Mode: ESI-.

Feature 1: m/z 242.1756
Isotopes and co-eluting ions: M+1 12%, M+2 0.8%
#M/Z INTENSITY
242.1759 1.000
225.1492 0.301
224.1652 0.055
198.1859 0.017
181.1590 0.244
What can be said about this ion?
Losses from the precursor: NH3 to 225.1492, H2O to 224.1652. C13H24NO3-; most likely C13H25NO3 as [M-H]-. No structure assigned. Eluted at 2.0 min. Energy setting: 35.

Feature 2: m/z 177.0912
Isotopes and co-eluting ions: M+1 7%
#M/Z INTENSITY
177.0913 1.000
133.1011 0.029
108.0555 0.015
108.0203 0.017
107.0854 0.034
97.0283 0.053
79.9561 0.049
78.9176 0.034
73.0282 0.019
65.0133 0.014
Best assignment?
Losses from the precursor: CO2 to 133.1011. By mass alone: 108.0203 C4H2N3O-. No confident formula. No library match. Eluted at 1.7 min. Energy setting: 35.

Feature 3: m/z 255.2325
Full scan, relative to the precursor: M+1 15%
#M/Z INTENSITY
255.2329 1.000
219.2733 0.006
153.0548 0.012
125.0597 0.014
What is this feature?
Ion formula C16H31O2-; adduct and structure open. Eluted at 2.1 min. Energy setting: 35.

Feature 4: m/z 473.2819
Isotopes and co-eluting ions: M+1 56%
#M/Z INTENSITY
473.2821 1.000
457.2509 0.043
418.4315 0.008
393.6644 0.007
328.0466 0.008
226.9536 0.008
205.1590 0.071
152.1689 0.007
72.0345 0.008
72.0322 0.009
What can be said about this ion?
Ion formula probably C28H42O4P-. This scan alone may not settle the call. Eluted at 2.0 min. Energy setting: 35.

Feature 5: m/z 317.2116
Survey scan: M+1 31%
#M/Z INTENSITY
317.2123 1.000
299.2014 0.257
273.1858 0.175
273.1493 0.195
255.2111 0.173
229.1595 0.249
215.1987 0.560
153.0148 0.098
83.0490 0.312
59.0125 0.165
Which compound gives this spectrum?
Losses from the precursor: H2O to 299.2014. Ion formula C20H29O3-; adduct and structure open. Eluted at 1.7 min. Energy setting: 35.

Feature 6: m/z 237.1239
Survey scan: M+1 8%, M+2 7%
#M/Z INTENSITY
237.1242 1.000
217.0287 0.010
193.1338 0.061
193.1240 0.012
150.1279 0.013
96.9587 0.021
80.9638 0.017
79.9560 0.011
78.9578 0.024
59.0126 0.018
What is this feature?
Losses from the precursor: CO2 to 193.1338. Ion formula C12H17N2O3-; adduct and structure open. This scan alone may not settle the call. Eluted at 1.6 min. Energy setting: 35.

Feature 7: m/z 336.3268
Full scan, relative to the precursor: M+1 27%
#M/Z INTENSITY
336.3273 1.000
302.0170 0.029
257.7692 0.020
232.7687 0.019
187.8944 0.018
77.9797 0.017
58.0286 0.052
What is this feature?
Ion formula probably C22H42NO-. This scan alone may not settle the call. Eluted at 2.1 min. Energy setting: 35.

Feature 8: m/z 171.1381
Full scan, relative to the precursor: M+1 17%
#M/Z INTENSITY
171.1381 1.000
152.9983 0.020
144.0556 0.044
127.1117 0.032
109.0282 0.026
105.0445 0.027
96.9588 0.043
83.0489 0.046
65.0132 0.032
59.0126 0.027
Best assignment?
Ion formula probably C10H19O2-. The call may need more than this one scan. Eluted at 1.7 min. Energy setting: 35.

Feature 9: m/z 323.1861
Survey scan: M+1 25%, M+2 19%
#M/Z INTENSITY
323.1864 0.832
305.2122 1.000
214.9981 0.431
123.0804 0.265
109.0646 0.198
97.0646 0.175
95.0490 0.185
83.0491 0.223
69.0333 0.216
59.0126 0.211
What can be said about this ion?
C18H27O5-; most likely C18H28O5 as [M-H]-. No structure assigned. Eluted at 1.7 min. Energy setting: 35.

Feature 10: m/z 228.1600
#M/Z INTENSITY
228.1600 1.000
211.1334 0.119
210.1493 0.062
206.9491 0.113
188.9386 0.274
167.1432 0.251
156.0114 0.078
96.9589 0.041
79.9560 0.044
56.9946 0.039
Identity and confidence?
Losses from the precursor: NH3 to 211.1334, H2O to 210.1493. C12H22NO3-; most likely C12H23NO3 as [M-H]-. No structure assigned. Eluted at 2.1 min. Energy setting: 35.

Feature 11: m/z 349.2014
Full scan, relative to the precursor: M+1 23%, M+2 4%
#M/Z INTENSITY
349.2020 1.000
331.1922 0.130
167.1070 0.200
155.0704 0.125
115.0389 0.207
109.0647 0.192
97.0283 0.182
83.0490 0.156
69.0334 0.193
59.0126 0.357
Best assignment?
Losses from the precursor: H2O to 331.1922. Ion formula C20H29O5-; adduct and structure open. This scan alone may not settle the call. Eluted at 1.7 min. Energy setting: 35.

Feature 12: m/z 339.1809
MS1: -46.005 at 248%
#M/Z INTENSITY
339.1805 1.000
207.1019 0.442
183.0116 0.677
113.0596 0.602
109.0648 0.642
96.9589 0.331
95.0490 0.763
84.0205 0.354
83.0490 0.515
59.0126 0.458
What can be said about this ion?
Ion formula probably C18H27O6-. Eluted at 1.8 min. Energy setting: 35.

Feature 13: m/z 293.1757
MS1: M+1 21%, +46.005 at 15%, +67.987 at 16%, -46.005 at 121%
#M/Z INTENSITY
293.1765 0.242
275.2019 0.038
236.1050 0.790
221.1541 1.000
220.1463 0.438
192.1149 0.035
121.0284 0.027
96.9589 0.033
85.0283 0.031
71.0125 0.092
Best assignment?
Ion formula C17H25O4-; adduct and structure open. This scan alone may not settle the call. Eluted at 1.6 min. Energy setting: 35.

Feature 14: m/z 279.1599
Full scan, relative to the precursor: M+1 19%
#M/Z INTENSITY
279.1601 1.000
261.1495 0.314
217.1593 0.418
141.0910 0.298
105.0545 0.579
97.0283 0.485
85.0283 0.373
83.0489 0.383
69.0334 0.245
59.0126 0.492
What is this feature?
Losses from the precursor: H2O to 261.1495. Ion formula C16H23O4-; adduct and structure open. This scan alone may not settle the call. Eluted at 1.7 min. Energy setting: 35.

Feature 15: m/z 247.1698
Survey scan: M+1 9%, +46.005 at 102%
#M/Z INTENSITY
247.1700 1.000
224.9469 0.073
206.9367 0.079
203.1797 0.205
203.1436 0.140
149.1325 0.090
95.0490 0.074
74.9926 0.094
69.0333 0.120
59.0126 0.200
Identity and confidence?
Losses from the precursor: CO2 to 203.1797. Ion formula C16H23O2-; adduct and structure open. This scan alone may not settle the call. Eluted at 1.6 min. Energy setting: 35.

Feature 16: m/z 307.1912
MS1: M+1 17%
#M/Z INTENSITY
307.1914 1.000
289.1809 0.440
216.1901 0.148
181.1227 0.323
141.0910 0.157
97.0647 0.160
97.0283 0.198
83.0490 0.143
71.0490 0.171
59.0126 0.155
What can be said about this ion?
Losses from the precursor: H2O to 289.1809. Ion formula probably C18H27O4-. Eluted at 1.8 min. Energy setting: 35.

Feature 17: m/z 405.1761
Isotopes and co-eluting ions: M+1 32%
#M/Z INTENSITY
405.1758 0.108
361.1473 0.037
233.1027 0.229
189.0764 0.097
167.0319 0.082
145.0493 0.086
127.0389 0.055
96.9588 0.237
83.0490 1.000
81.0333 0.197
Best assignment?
Ion formula probably C18H29O10-. Eluted at 1.8 min. Energy setting: 35.

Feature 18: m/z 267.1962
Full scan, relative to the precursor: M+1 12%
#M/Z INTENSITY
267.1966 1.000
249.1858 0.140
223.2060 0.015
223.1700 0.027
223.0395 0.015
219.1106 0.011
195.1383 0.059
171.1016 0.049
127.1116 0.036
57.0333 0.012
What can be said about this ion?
Losses from the precursor: H2O to 249.1858. Ion formula C16H27O3-; adduct and structure open. This scan alone may not settle the call. Eluted at 1.6 min. Energy setting: 35.

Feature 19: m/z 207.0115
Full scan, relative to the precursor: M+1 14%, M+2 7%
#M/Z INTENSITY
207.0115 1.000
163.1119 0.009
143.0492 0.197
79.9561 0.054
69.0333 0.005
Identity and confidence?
Ion formula C10H7O3S-; adduct and structure open. This scan alone may not settle the call. Eluted at 1.9 min. Energy setting: 35.

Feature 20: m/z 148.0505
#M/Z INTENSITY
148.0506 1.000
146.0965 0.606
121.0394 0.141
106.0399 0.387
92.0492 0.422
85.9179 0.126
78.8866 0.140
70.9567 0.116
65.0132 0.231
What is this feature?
Losses from the precursor: C2H2O to 106.0399. No confident formula. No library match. The spectrum may be mixed. Eluted at 2.0 min. Energy setting: 35.

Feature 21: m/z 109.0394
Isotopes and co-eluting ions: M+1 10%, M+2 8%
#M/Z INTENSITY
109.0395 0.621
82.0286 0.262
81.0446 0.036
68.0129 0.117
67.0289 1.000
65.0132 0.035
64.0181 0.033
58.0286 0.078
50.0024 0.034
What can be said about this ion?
Losses from the precursor: HCN to 82.0286, C2H2O to 67.0289. No confident formula. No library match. Eluted at 1.8 min. Energy setting: 35.

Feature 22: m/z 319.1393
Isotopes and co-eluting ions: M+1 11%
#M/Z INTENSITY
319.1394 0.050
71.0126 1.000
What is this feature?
Ion formula probably C14H23O8-. Eluted at 1.7 min. Energy setting: 35.

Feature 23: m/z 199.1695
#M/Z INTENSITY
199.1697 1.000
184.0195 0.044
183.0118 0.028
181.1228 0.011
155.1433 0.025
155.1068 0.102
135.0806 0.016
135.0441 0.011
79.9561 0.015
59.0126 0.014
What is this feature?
Ion formula probably C12H23O2-. This scan alone may not settle the call. The spectrum may be mixed. Eluted at 1.6 min. Energy setting: 35.

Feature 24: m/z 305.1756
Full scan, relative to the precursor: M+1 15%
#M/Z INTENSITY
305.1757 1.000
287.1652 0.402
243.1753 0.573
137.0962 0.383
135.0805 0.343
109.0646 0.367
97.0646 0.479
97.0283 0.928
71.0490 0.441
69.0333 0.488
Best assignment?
Losses from the precursor: H2O to 287.1652. Ion formula probably C18H25O4-. This scan alone may not settle the call. Eluted at 1.6 min. Energy setting: 35.

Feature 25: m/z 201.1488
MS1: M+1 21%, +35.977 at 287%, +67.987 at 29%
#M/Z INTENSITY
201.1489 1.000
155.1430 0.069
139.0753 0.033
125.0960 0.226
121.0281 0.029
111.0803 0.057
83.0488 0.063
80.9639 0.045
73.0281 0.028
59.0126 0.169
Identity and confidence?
Losses from the precursor: CH2O2 to 155.1430. No confident formula. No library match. Eluted at 2.0 min. Energy setting: 35.

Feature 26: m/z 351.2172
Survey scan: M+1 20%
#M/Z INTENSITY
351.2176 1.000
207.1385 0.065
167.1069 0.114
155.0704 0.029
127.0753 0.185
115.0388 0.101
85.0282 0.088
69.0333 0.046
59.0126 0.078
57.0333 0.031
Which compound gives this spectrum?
C20H31O5-; most likely C20H32O5 as [M-H]-. No structure assigned. Eluted at 1.9 min. Energy setting: 35.

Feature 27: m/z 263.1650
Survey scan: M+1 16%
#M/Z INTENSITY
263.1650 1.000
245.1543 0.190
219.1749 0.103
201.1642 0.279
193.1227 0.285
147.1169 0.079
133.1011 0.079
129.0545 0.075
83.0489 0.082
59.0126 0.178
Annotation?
Losses from the precursor: H2O to 245.1543. Ion formula probably C16H23O3-. May be an in-source fragment. Eluted at 1.6 min. Energy setting: 35.

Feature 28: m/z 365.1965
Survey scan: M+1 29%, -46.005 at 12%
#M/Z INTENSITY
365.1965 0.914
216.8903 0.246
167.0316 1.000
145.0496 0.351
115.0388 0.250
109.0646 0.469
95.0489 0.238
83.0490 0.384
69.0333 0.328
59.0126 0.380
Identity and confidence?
Ion formula C20H29O6-; adduct and structure open. Eluted at 1.8 min. Energy setting: 35.

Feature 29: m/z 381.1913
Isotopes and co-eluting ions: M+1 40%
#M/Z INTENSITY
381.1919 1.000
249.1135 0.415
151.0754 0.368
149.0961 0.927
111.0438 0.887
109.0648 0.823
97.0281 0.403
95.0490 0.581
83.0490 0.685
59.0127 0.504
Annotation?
Ion formula C20H29O7-; adduct and structure open. This scan alone may not settle the call. Eluted at 2.1 min. Energy setting: 35.

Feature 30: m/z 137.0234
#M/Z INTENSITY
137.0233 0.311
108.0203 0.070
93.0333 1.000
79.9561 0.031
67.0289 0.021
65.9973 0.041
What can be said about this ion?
Losses from the precursor: CO2 to 93.0333. By mass alone: 108.0203 C4H2N3O-. No confident formula. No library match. The spectrum may be mixed. Eluted at 2.1 min. Energy setting: 35.

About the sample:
MS platform: Q Exactive
Setting: Puget Sound seawater, 8 m depth, summer
Dose: 90 nM
Latitude and longitude as deposited: 48.15 N, 123.01 W
Treatment: 13C7,15N-labelled homarine
Material: marine particulate matter on filter
Time: 48 hours
Method: HILIC negative mode DDA
Title: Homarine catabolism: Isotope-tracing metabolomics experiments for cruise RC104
